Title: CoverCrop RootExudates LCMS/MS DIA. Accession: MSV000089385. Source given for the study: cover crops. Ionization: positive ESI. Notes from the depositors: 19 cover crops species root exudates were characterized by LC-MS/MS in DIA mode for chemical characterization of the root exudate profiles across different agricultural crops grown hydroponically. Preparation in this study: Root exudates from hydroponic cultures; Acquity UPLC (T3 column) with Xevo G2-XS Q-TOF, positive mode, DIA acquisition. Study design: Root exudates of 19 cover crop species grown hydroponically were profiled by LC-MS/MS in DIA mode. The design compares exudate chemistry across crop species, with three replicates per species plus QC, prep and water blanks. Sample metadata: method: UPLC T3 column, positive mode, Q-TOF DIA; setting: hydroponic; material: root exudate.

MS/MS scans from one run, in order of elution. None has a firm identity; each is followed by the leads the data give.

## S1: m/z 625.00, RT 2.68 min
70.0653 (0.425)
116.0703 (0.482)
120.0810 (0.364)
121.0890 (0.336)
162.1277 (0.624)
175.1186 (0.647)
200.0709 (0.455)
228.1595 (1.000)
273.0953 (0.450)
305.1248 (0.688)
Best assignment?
Likely inorganic or metal-containing ion. A better scan would help confirm this. (p = 0.78)

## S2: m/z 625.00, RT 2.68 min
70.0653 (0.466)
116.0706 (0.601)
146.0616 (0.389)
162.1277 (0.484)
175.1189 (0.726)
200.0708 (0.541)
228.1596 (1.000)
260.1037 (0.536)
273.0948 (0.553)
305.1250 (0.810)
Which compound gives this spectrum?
Likely inorganic or metal-containing ion. A better scan would help confirm this. (p = 0.78)

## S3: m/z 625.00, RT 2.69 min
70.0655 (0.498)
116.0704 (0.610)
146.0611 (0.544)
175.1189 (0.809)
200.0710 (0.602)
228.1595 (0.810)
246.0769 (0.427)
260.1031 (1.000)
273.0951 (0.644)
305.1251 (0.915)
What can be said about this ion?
Likely inorganic or metal-containing ion. A better scan would help confirm this. (p = 0.78)

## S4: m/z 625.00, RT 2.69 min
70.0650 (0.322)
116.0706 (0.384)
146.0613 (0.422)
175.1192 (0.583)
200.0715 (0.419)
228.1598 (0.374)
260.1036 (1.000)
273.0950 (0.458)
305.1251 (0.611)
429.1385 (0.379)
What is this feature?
Likely inorganic or metal-containing ion. A better scan would help confirm this. (p = 0.78)

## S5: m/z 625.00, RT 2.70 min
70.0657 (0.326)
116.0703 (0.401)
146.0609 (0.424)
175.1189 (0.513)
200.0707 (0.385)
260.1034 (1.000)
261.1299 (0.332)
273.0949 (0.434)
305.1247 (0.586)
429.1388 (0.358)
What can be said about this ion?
Likely inorganic or metal-containing ion. A better scan would help confirm this. (p = 0.78)

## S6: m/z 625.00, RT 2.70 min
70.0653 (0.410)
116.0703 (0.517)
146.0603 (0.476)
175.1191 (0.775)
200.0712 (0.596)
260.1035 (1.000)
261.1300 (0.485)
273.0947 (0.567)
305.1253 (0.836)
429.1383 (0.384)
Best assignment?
Likely inorganic or metal-containing ion. A better scan would help confirm this. (p = 0.78)

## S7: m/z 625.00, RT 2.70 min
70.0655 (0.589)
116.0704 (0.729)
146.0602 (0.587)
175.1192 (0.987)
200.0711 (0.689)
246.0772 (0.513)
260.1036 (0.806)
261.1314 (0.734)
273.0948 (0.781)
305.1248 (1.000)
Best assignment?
Likely inorganic or metal-containing ion. A better scan would help confirm this. (p = 0.78)

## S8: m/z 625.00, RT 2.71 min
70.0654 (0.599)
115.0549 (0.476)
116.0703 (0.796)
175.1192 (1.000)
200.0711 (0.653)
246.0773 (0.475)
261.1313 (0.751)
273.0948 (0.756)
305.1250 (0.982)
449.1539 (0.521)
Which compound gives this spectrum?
Likely inorganic or metal-containing ion. A better scan would help confirm this. (p = 0.78)

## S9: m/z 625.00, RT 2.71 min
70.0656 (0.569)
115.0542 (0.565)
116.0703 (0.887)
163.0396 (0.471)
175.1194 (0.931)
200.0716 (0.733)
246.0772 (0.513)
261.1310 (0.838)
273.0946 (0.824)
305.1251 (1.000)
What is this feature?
Likely inorganic or metal-containing ion. A better scan would help confirm this. (p = 0.78)

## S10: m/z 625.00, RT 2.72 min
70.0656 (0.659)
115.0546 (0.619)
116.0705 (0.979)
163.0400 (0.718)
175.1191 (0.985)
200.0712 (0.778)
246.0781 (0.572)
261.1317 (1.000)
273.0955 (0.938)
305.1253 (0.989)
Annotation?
Likely inorganic or metal-containing ion. A better scan would help confirm this. (p = 0.78)

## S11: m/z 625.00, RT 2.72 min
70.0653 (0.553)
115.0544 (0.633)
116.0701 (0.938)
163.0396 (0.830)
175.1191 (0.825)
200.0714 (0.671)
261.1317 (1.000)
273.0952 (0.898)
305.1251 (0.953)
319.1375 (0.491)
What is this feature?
Likely inorganic or metal-containing ion. A better scan would help confirm this. (p = 0.78)

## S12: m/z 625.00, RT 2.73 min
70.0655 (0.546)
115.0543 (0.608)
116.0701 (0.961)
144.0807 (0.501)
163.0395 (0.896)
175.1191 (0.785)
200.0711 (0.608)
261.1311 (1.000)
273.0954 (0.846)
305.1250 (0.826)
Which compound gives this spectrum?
Likely inorganic or metal-containing ion. A better scan would help confirm this. (p = 0.78)

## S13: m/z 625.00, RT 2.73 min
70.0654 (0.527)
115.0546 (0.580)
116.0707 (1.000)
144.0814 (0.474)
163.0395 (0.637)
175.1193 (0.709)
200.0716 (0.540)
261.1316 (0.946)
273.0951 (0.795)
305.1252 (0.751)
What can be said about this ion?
Likely inorganic or metal-containing ion. A better scan would help confirm this. (p = 0.78)

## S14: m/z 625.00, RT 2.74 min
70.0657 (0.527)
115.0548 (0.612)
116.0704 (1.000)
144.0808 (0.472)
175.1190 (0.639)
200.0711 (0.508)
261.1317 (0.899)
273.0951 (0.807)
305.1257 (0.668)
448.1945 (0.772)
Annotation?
Likely inorganic or metal-containing ion. A better scan would help confirm this. (p = 0.78)

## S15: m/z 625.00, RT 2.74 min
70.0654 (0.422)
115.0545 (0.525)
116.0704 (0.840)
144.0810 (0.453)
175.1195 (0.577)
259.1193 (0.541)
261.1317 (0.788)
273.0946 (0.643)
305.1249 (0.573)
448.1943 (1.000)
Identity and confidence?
Likely inorganic or metal-containing ion. A better scan would help confirm this. (p = 0.78)

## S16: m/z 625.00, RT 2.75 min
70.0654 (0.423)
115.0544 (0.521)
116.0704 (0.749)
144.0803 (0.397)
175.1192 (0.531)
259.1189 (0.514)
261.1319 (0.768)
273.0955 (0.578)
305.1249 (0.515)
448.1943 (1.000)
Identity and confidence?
Likely inorganic or metal-containing ion. A better scan would help confirm this. (p = 0.78)

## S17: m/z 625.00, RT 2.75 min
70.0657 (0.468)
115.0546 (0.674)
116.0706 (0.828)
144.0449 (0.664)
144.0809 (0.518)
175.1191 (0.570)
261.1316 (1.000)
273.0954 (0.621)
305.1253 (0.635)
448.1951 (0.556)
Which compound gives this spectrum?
Likely inorganic or metal-containing ion. A better scan would help confirm this. (p = 0.78)

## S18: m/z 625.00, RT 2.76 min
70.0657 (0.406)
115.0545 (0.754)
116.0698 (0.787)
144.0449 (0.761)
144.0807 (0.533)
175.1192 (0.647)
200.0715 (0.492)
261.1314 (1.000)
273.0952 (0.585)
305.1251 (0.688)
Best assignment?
Likely inorganic or metal-containing ion. A better scan would help confirm this. (p = 0.78)

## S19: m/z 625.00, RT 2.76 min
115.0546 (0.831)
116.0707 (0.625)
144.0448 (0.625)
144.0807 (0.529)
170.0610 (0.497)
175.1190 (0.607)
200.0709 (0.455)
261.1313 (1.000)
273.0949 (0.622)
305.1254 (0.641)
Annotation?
Likely inorganic or metal-containing ion. A better scan would help confirm this. (p = 0.78)

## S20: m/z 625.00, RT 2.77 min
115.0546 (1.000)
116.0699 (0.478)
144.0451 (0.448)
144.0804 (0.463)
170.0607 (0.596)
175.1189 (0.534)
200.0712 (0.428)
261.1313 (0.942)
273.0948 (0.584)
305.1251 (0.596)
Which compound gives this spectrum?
Likely inorganic or metal-containing ion. A better scan would help confirm this. (p = 0.78)

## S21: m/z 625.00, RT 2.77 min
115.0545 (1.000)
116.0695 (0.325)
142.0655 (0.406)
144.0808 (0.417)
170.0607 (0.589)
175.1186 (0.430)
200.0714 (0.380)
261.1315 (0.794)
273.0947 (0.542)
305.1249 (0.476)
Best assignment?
Likely inorganic or metal-containing ion. A better scan would help confirm this. (p = 0.78)

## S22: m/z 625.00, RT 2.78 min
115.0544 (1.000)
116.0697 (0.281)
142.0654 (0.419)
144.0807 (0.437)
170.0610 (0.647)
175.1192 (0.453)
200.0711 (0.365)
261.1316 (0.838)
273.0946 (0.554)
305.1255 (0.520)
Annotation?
Likely inorganic or metal-containing ion. A better scan would help confirm this. (p = 0.78)

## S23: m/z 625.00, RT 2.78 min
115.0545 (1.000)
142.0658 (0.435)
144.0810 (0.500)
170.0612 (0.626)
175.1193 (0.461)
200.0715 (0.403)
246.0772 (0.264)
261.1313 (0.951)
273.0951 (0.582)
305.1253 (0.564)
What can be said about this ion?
Likely inorganic or metal-containing ion. A better scan would help confirm this. (p = 0.78)

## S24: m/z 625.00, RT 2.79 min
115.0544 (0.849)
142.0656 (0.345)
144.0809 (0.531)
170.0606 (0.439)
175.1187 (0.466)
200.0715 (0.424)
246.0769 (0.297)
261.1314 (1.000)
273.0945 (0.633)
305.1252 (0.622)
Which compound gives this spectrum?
Likely inorganic or metal-containing ion. A better scan would help confirm this. (p = 0.78)

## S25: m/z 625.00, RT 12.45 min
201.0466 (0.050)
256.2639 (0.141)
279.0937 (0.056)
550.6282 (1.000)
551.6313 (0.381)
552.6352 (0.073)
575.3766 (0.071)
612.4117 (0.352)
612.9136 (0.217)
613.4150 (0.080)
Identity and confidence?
Likely siloxane background ion. A better scan would help confirm this. (p = 0.93)

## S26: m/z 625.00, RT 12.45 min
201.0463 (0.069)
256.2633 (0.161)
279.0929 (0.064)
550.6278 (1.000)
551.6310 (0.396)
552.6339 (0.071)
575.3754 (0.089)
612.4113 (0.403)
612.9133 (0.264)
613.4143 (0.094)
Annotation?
Likely siloxane background ion. A better scan would help confirm this. (p = 0.93)

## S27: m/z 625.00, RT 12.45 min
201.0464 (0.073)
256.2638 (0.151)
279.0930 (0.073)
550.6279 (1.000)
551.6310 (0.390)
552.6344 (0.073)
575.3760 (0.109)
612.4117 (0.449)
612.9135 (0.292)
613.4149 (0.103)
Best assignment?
Likely siloxane background ion. A better scan would help confirm this. (p = 0.93)

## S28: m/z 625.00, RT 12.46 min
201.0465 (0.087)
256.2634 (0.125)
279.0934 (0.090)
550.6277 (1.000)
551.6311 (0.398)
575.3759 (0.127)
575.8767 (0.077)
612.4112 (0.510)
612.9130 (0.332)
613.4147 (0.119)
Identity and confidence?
Likely siloxane background ion. A better scan would help confirm this. (p = 0.93)

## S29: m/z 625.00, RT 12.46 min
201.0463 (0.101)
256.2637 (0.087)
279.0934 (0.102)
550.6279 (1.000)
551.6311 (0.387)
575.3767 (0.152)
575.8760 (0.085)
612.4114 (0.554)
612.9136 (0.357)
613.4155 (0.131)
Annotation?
Likely siloxane background ion. A better scan would help confirm this. (p = 0.93)

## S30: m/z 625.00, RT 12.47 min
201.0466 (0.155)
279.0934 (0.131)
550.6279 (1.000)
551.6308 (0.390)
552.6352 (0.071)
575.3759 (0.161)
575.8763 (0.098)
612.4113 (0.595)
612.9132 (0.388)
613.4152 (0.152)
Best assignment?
Likely siloxane background ion. A better scan would help confirm this. (p = 0.93)

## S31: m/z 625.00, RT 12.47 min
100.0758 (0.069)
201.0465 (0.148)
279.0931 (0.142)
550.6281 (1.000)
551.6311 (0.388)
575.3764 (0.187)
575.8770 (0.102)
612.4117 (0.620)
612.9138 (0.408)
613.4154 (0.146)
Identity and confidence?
Likely siloxane background ion. A better scan would help confirm this. (p = 0.93)

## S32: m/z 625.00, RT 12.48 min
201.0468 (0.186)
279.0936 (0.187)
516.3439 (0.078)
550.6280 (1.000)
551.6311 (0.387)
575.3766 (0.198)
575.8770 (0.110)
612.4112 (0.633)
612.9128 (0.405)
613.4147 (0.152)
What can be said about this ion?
Likely siloxane background ion. A better scan would help confirm this. (p = 0.93)

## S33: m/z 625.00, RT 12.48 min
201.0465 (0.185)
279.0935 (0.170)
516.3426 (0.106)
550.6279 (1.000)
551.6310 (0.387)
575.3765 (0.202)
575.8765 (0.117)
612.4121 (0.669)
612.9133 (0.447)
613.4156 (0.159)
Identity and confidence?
Likely siloxane background ion. A better scan would help confirm this. (p = 0.93)

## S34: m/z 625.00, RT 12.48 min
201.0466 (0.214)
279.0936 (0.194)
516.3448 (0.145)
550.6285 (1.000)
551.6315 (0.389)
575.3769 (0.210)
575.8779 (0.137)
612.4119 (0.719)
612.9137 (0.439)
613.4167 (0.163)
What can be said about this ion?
Likely siloxane background ion. A better scan would help confirm this. (p = 0.93)
